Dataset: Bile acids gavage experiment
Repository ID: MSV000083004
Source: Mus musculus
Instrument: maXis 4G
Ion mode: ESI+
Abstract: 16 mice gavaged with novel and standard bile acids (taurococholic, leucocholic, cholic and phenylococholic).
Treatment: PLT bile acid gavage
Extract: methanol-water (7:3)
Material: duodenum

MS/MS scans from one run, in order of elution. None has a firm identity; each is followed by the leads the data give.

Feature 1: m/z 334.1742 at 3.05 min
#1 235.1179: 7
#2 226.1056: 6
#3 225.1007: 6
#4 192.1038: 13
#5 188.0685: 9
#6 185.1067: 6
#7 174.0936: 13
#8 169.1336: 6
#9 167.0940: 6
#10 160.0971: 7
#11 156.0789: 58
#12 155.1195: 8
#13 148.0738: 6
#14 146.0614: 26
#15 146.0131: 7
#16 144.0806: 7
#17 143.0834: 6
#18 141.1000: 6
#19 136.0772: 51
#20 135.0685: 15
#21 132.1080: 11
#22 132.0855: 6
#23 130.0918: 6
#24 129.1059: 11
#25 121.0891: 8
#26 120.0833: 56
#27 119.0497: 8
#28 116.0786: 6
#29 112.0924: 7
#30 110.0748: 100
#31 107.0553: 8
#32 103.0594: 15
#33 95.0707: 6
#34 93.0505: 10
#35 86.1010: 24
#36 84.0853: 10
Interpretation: Ion formula probably C17H24N3O4+. This ion alone may not settle the call. Some main peaks are unassigned, so the spectrum may be mixed.

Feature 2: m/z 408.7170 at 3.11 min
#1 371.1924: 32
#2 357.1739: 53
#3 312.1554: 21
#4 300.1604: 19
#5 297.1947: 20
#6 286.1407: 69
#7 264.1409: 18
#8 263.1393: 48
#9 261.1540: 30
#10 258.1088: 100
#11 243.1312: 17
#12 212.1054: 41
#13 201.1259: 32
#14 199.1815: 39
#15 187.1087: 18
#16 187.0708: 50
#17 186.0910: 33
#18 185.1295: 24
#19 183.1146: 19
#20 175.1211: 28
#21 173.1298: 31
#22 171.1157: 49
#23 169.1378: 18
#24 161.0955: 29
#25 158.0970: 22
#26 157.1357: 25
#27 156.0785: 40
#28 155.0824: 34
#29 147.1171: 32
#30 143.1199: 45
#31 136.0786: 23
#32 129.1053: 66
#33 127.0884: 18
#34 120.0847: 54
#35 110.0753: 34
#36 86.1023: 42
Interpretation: Fragments with one fitting formula: 158.0970 C11H12N+, 147.1171 C11H15+. Formula: undetermined. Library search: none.

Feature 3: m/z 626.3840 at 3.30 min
#1 626.3835: 36 [C29H52N7O8+ precursor]
#2 624.0318: 8
#3 623.0340: 15
#4 495.2941: 10
#5 396.2223: 12
#6 329.2293: 9 [C14H29N6O3+]
#7 328.2206: 44 [C11H30N5O6+]
#8 300.1705: 6 [C17H22N3O2+]
#9 299.1707: 20
#10 281.1595: 17
#11 242.1517: 4
#12 235.1044: 6 [C7H15N4O5+]
#13 231.1694: 6 [C11H23N2O3+]
#14 229.1510: 12
#15 228.1317: 6
#16 227.1762: 5 [C12H23N2O2+]
#17 227.1029: 8
#18 226.1209: 6
#19 215.1403: 15
#20 201.1227: 5 [C9H17N2O3+]
#21 199.1061: 5
#22 198.1316: 6
#23 197.1288: 38 [C10H17N2O2+]
#24 187.1301: 11
#25 186.1242: 100 [C8H16N3O2+]
#26 183.1512: 8
#27 169.1354: 29
#28 169.0996: 9
#29 157.1348: 8
#30 156.0795: 6
#31 141.1055: 6
#32 130.1091: 5
#33 129.1057: 42
#34 120.0830: 8
#35 110.0751: 6
#36 84.0853: 5
Interpretation: Likely formula C29H51N7O8 ([M+H]+, ion C29H52N7O8+).

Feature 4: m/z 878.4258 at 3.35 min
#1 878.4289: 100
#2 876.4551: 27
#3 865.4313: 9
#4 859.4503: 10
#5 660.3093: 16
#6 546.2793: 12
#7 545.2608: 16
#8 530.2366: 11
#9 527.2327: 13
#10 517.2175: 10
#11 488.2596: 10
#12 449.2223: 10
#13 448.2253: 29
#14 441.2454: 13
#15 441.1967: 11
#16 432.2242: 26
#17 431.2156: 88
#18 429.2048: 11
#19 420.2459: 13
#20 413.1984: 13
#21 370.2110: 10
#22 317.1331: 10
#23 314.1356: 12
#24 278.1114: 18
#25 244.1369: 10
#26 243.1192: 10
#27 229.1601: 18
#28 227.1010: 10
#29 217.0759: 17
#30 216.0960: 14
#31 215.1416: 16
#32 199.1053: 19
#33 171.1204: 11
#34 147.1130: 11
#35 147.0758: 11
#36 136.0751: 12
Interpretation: Fragments with one fitting formula: 147.1130 C6H15N2O2+, 147.0758 C5H11N2O3+. Formula: undetermined. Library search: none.

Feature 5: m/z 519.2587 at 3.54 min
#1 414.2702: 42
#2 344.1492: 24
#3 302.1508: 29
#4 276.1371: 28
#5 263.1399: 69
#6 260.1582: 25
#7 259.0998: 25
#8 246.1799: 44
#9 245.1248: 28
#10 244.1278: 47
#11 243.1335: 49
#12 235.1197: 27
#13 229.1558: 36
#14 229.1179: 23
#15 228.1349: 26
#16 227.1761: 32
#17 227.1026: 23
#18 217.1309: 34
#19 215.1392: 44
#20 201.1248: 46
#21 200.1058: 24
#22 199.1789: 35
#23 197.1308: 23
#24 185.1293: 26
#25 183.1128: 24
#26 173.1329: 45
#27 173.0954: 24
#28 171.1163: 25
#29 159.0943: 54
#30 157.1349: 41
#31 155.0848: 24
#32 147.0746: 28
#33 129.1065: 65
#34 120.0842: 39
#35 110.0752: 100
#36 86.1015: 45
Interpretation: Fragments with one fitting formula: 173.1329 C13H17+, 171.1163 C13H15+, 155.0848 C12H11+. Formula: undetermined. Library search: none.

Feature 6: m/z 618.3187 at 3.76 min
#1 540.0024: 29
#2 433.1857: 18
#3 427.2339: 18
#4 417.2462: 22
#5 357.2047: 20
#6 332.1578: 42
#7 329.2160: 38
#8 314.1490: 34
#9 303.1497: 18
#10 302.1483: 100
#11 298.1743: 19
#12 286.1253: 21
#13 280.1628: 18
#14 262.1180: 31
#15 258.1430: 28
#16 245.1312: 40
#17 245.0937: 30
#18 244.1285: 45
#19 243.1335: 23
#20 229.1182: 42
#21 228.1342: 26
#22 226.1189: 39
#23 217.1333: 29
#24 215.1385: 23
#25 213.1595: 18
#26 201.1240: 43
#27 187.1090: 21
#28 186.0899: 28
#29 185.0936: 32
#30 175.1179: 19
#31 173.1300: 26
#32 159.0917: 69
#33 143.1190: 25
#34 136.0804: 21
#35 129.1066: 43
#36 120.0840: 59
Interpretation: Fragments with one fitting formula: 159.0917 C10H11N2+. Commonly read as 159.0917 (tryptophan immonium), though other structures fit. Formula: undetermined. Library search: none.

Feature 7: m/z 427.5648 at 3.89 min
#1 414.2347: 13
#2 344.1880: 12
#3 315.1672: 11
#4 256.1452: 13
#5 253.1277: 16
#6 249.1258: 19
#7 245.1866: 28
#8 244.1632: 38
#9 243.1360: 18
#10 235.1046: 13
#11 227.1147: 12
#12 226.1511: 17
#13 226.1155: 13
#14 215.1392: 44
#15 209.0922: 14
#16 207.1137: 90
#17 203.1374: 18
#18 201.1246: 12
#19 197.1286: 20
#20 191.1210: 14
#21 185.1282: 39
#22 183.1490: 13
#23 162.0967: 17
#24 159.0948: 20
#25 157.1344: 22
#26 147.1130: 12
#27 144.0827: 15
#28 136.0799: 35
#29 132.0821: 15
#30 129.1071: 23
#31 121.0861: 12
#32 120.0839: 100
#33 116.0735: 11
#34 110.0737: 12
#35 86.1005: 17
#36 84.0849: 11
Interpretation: Fragments with one fitting formula: 157.1344 C8H17N2O+, 147.1130 C6H15N2O2+. Formula: undetermined. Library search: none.

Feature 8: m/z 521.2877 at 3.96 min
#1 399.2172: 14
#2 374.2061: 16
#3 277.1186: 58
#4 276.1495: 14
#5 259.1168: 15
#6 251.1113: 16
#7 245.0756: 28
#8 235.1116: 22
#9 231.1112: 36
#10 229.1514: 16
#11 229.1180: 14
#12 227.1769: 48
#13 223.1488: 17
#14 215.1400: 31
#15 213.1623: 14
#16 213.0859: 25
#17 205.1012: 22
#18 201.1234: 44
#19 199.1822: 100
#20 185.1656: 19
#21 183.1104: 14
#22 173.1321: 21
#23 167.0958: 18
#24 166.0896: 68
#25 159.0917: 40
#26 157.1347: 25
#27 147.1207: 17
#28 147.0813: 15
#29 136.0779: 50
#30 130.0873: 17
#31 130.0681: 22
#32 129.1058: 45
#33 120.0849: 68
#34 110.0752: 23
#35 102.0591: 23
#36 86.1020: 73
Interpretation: Fragments with one fitting formula: 173.1321 C13H17+, 159.0917 C10H11N2+. Commonly read as 159.0917 (tryptophan immonium), though other structures fit. Formula: undetermined. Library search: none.
